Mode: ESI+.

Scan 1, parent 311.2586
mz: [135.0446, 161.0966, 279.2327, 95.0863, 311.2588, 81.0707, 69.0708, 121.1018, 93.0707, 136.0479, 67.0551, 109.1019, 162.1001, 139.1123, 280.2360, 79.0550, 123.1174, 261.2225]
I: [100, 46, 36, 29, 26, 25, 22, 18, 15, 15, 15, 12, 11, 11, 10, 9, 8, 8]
annotation: [null, "C11H13O+ loss of C8H22O2", "C18H31O2+ loss of CH4O", "C7H11+", "precursor", "C6H9+", "C5H9+", "C9H13+ loss of C10H22O3", "C7H9+", null, "C5H7+", "C8H13+", null, "C9H15O+ loss of C10H20O2", null, "C6H7+", "C9H15+ loss of C10H20O3", "C18H29O+ loss of CH6O2"]
Ion formula C19H35O3+; adduct and structure open. (p = 1.00). Eluted at 1392 s.

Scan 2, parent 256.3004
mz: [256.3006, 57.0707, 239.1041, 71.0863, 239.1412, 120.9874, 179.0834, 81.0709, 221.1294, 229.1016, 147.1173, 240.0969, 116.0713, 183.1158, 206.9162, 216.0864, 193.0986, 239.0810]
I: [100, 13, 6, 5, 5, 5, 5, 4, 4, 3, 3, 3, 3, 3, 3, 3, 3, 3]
Tentative composition C17H38N+. Eluted at 1392 s.

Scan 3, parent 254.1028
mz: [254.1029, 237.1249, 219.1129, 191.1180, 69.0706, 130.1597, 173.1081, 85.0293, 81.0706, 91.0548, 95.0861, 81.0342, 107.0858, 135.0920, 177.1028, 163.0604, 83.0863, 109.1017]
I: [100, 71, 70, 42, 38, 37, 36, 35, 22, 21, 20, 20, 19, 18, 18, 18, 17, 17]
annotation: ["precursor", null, null, null, "C5H9+ loss of C7H7NO5", null, null, "C4H5O2+ loss of C8H11NO3", "C6H9+ loss of C6H7NO5", "C7H7+ loss of C5H9NO5", "C7H11+ loss of C5H5NO5", "C5H5O+ loss of C7H11NO4", "C8H11+ loss of C4H5NO5", null, null, "C6H11O5+ loss of C6H5N", "C6H11+ loss of C6H5NO5", "C8H13+ loss of C4H3NO5"]
Ion formula C12H16NO5+; adduct and structure open. Another ion of the same compound would help confirm this. (p = 0.97). Eluted at 1393 s.

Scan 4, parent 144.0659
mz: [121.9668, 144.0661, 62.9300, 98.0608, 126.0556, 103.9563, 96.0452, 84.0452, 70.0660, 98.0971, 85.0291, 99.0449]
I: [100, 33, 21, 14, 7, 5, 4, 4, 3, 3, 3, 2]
Ion formula C6H10NO3+; adduct and structure open. Possibly formed in the source. Some main peaks are unassigned, so the spectrum may be mixed. Eluted at 1394 s.

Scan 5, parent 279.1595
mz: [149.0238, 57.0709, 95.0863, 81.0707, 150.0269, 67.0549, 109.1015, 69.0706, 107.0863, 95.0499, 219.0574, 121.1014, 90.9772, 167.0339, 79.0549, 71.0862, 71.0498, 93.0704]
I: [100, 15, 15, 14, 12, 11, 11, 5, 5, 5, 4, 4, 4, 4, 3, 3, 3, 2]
annotation: ["C8H5O3+ loss of C8H18O", "C4H9+", "C7H11+ loss of C9H12O4", "C6H9+ loss of C10H14O4", null, "C5H7+", "C8H13+ loss of C8H10O4", "C5H9+", "C8H11+ loss of C8H12O4", "C6H7O+ loss of C10H16O3", null, null, null, null, null, null, null, null]
C16H23O4+; most likely C16H22O4 as [M+H]+. No structure assigned. (p = 0.96). Eluted at 1396 s.
Ranked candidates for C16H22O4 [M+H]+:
Dibutyl phthalate, CCCCOC(=O)c1ccccc1C(=O)OCCCC, p=0.30
Diisobutyl phthalate, CC(C)COC(=O)c1ccccc1C(=O)OCC(C)C, p=0.08
none of these, p=0.62

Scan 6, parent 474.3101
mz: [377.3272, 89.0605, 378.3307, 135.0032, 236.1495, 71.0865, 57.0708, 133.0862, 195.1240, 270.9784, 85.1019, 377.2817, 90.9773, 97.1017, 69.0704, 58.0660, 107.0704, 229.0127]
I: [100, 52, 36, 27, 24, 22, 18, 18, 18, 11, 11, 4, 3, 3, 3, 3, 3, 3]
annotation: ["C21H45O5+ loss of H3NO3S", "C4H9O2+", null, null, null, "C5H11+", "C4H9+", "C6H13O3+", "C8H19O5+", null, "C6H13+", null, null, null, null, null, null, null]
[M+NH4]+ of C21H44O8S; a weak lead is CCCCCCCCCCCCCOCCOCCOCCOCCOS(=O)(=O)O or something close to it. Class: Organic sulfuric acids and derivatives. (p = 0.52). Eluted at 1396 s.
Ranked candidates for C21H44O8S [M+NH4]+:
CCCCCCCCCCCCCOCCOCCOCCOCCOS(=O)(=O)O, p=0.52
none of these, p=0.48

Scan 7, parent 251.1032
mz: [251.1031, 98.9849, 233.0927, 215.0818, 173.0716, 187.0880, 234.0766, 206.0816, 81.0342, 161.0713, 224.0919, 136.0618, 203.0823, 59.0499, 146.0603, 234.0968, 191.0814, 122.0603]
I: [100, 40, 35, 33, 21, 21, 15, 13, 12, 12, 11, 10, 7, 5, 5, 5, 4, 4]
annotation: ["precursor", null, "C12H13N2O3+ loss of H2O", "C12H11N2O2+ loss of 2 H2O", "C10H9N2O+ loss of C2H6O3", "C11H11N2O+ loss of CH2O2 + H2O", "C12H12NO4+ loss of NH3", "C11H12NO3+ loss of CH3NO", "C5H5O+ loss of C7H10N2O3", "C9H9N2O+ loss of C3H6O3", null, "C4H10NO4+ loss of C8H5N", "C11H11N2O2+ loss of CH4O2", "C3H7O+ loss of C9H8N2O3", "C9H8NO+ loss of C3H7NO3", null, null, "C7H8NO+ loss of C5H7NO3"]
Ion formula C12H15N2O4+; adduct and structure open. (p = 0.97). Eluted at 1397 s.

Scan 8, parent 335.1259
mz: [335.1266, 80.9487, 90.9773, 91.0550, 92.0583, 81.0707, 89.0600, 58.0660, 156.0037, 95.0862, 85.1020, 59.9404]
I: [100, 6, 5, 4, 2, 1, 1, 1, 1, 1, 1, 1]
Ion formula C19H20NaO4+; adduct and structure open. Another ion of the same compound would help confirm this. Eluted at 1398 s.

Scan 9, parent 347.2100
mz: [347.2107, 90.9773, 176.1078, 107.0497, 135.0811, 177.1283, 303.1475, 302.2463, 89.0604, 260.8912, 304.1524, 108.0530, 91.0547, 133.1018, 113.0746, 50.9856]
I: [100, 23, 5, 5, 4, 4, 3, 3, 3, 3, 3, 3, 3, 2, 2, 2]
Ion formula C21H28N2NaO+; adduct and structure open. Another ion of the same compound would help confirm this. Eluted at 1399 s.

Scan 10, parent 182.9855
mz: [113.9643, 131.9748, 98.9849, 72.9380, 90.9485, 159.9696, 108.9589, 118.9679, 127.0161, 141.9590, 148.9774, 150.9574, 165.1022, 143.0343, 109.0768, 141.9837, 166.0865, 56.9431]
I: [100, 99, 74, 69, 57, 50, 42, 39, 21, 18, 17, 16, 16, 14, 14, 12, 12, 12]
Reads as inorganic or metal-containing ion. (p = 0.65). Eluted at 1399 s.

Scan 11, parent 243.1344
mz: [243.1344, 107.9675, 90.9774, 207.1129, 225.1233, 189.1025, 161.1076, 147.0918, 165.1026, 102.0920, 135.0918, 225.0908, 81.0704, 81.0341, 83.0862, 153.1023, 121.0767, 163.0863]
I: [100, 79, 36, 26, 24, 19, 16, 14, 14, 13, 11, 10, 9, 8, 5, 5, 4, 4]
Tentative composition C11H19N2O4+. Eluted at 1400 s.

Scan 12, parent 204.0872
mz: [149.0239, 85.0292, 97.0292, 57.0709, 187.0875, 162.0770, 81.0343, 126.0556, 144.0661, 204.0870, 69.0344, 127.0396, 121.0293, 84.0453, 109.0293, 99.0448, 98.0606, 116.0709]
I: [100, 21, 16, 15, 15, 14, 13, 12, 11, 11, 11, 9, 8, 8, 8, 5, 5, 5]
Ion formula C8H14NO5+; adduct and structure open. Possibly formed in the source. Eluted at 1400 s.

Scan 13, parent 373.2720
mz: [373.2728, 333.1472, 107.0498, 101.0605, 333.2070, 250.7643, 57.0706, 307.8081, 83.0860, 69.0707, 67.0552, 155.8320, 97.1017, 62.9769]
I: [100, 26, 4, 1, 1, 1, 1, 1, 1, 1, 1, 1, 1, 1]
Fragments with one fitting formula: 107.0498 C7H7O+, 101.0605 C5H9O2+. Eluted at 1401 s.

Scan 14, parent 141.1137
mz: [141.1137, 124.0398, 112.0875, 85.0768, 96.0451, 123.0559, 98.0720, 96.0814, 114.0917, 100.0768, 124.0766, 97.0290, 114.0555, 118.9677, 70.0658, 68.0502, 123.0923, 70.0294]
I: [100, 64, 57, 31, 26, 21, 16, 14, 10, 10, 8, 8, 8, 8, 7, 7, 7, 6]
C6H13N4+; most likely C6H12N4 as [M+H]+. No structure assigned. Eluted at 1401 s.

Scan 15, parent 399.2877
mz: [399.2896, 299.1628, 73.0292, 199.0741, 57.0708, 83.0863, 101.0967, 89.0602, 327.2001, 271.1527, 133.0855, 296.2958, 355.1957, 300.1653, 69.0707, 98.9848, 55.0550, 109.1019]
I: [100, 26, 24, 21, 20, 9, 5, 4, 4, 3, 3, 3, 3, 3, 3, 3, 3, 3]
Fragments with one fitting formula: 109.1019 C8H13+, 101.0967 C6H13O+, 89.0602 C4H9O2+, 83.0863 C6H11+, 73.0292 C3H5O2+, 69.0707 C5H9+, 55.0550 C4H7+. Often a marker: 89.0602 (polyethylene glycol unit); isomers are possible. Eluted at 1401 s.

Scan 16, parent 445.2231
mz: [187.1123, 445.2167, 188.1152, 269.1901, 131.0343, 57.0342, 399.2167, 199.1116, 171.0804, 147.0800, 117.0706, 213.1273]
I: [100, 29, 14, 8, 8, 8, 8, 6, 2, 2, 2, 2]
Fragments with one fitting formula: 131.0343 C5H7O4+, 57.0342 C3H5O+. Eluted at 1402 s.

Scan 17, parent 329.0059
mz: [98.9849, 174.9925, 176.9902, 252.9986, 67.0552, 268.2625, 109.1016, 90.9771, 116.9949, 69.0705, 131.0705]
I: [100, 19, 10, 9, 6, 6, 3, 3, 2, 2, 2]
Tentative formulas, best first: C12H10O9P+ (score 0.52, explains 45%). Eluted at 1402 s.

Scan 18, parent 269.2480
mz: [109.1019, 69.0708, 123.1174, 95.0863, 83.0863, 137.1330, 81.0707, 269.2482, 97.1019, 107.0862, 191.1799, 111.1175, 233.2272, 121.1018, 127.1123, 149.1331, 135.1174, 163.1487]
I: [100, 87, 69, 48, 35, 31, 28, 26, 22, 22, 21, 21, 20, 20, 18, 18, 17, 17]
annotation: ["C8H13+ loss of C9H20O2", "C5H9+", "C9H15+ loss of C8H18O2", "C7H11+ loss of C10H22O2", "C6H11+ loss of C11H22O2", "C10H17+ loss of C7H16O2", "C6H9+ loss of C11H24O2", "precursor", "C7H13+ loss of C10H20O2", "C8H11+ loss of C9H22O2", "C14H23+ loss of C3H10O2", "C8H15+ loss of C9H18O2", "C17H29+ loss of 2 H2O", "C9H13+ loss of C8H20O2", "C8H15O+ loss of C9H18O", null, "C10H15+ loss of C7H18O2", null]
C17H33O2+; most likely C17H32O2 as [M+H]+. No structure assigned. (p = 0.86). Eluted at 1403 s.
Ranked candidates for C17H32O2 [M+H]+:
CC(O)CC1C(C)(O)CCC2C(C)(C)CCCC21C, p=0.16
none of these, p=0.84

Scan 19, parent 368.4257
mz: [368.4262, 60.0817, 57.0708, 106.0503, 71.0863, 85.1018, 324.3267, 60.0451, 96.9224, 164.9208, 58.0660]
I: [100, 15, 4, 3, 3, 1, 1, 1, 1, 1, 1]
annotation: ["precursor", "C3H10N+", "C4H9+", null, "C5H11+", "C6H13+", null, null, null, null, "C3H8N+"]
Likely docosyl(trimethyl)azanium, CCCCCCCCCCCCCCCCCCCCCC[N+](C)(C)C or a close isomer (C25H54N, [M]+). (p = 0.76). Eluted at 1405 s.
Ranked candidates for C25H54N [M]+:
docosyl(trimethyl)azanium, CCCCCCCCCCCCCCCCCCCCCC[N+](C)(C)C, p=0.76
none of these, p=0.24

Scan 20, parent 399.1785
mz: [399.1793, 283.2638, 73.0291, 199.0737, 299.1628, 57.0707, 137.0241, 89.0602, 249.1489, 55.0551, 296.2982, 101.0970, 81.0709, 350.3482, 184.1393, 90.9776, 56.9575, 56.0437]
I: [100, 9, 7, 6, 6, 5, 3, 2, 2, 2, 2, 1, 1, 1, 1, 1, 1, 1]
annotation: ["precursor", null, "C3H5O2+", "C8H16KO3+", "C14H28KO4+ loss of C4H4O3", "C4H9+", "C7H5O3+", "C4H9O2+", null, "C4H7+", null, "C6H13O+", "C6H9+", null, null, null, null, null]
Ion formula C18H32KO7+; adduct and structure open. Class: Carboxylic acids and derivatives. Another ion of the same compound would help confirm this. (p = 0.96). Eluted at 1406 s.

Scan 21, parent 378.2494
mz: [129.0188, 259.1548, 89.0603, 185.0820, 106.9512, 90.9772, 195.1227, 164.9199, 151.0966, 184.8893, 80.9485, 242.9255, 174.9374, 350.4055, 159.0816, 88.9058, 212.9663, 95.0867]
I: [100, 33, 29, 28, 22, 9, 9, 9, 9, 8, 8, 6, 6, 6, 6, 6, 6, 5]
annotation: ["C5H5O4+", "C13H23O5+ loss of C5H13NO2", "C4H9O2+", "C9H13O4+ loss of C9H23NO3", null, null, null, null, "C6H15O4+", null, null, null, null, null, "C11H11O+", null, null, "C7H11+"]
[M+NH4]+ of C18H32O7; a weak lead is Tributyl citrate, CCCCOC(=O)CC(O)(CC(=O)OCCCC)C(=O)OCCCC or something close to it. (p = 0.59). Eluted at 1407 s.
Ranked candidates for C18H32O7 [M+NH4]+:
Tributyl citrate, CCCCOC(=O)CC(O)(CC(=O)OCCCC)C(=O)OCCCC, p=0.21
dibutyl 2-(1-butylperoxyethenyl)-2-hydroxybutanedioate, C=C(OOCCCC)C(O)(CC(=O)OCCCC)C(=O)OCCCC, p=0.08
tris(2-methylpropyl) 2-hydroxypropane-1,2,3-tricarboxylate, CC(C)COC(=O)CC(O)(CC(=O)OCC(C)C)C(=O)OCC(C)C, p=0.06
tributyl 1-hydroxypropane-1,2,3-tricarboxylate, CCCCOC(=O)CC(C(=O)OCCCC)C(O)C(=O)OCCCC, p=0.04
none of these, p=0.61

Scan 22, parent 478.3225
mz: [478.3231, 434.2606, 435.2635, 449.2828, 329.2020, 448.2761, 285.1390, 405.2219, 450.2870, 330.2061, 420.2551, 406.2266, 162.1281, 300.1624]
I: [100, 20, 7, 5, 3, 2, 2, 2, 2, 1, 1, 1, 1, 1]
annotation: ["precursor", "C30H32N3+ loss of C3H8", null, null, null, "C31H34N3+ loss of C2H6", null, null, null, null, null, null, null, null]
Tentatively CCN=C1C=CC(=C(c2ccc(N(CC)CC)cc2)c2ccc(N(CC)CC)cc2)c2ccccc21 (C33H39N3, [M+H]+). (p = 0.53). Eluted at 1408 s.
Ranked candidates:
CCN=C1C=CC(=C(c2ccc(N(CC)CC)cc2)c2ccc(N(CC)CC)cc2)c2ccccc21 as [M+H]+, p=0.53
cascade blue, CCNc1cc(C(=C2C=CC(=[N+](CC)CC)C=C2)c2ccc(N(CC)CC)cc2)cc2ccccc12 as [M]+, p=0.08
CCN=C1C=C(c2ccc(N(CC)CC)cc2)C(=Cc2ccc(N(CC)CC)cc2)c2ccccc21 as [M+H]+, p=0.06
none of these, p=0.33

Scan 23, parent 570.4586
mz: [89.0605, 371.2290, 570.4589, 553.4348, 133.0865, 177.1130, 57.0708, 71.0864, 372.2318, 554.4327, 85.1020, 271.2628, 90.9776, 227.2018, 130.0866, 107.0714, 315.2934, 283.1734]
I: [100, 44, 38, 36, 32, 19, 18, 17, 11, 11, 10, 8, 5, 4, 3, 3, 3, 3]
annotation: ["C4H9O2+", "C16H35O9+ loss of C13H29N", "precursor", "C29H61O9+ loss of NH3", "C6H13O3+", "C8H17O4+", "C4H9+", "C5H11+", null, null, "C6H13+", null, null, "C14H27O2+", null, null, null, null]
C29H64NO9+; most likely C29H60O9 as [M+NH4]+. No structure assigned. Class: Organooxygen compounds. (p = 0.90). Eluted at 1408 s.
Ranked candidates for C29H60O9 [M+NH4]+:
CCCCCCCCCCCC(C)OCCOCCOCCOCCOCCOCCOCCOCCO, p=0.26
CCCCCCCCCCCCCOCCOCCOCCOCCOCCOCCOCCOCCO, p=0.14
CCCCCCCCCCC(CC)OCCOCCOCCOCCOCCOCCOCCOCCO (in silico), p=0.04
CCCCCCC(CCCCCC)OCCOCCOCCOCCOCCOCCOCCOCCO (in silico), p=0.03
none of these, p=0.53

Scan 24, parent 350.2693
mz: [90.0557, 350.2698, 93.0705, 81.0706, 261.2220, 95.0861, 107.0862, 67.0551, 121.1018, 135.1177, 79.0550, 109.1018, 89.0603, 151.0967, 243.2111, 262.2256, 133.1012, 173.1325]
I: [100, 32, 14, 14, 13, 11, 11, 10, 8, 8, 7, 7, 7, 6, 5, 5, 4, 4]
annotation: ["C3H8NO2+", "precursor", "C7H9+", "C6H9+", "C18H29O+ loss of C3H7NO2", "C7H11+", "C8H11+", "C5H7+", "C9H13+", "C10H15+", "C6H7+", "C8H13+", null, null, "C18H27+ loss of C3H9NO3", null, "C10H13+", "C13H17+ loss of C8H19NO3"]
A weak lead: FA 18:3 amide of alanine, C21H35NO3, [M+H]+. (p = 0.61). Eluted at 1409 s.

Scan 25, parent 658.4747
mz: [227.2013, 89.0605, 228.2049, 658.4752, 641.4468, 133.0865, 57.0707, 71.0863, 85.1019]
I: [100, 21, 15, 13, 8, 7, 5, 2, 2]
annotation: ["C14H27O2+", "C4H9O2+", null, "precursor", null, "C6H13O3+", "C4H9+", null, null]
[M+NH4]+ of C32H64O12; a weak lead is CCCCCCCCCCCC(=O)OCCOCCOCCOCCOCCOCCOCCOCCOCCOCCO or something close to it. Class: Fatty Acyls. (p = 0.69). Eluted at 1409 s.
Ranked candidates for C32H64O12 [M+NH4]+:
CCCCCCCCCCCC(=O)OCCOCCOCCOCCOCCOCCOCCOCCOCCOCCO, p=0.69
none of these, p=0.31

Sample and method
Species: Cyrtopodium glutiniferum
Instrument: Q Exactive Plus
Preparation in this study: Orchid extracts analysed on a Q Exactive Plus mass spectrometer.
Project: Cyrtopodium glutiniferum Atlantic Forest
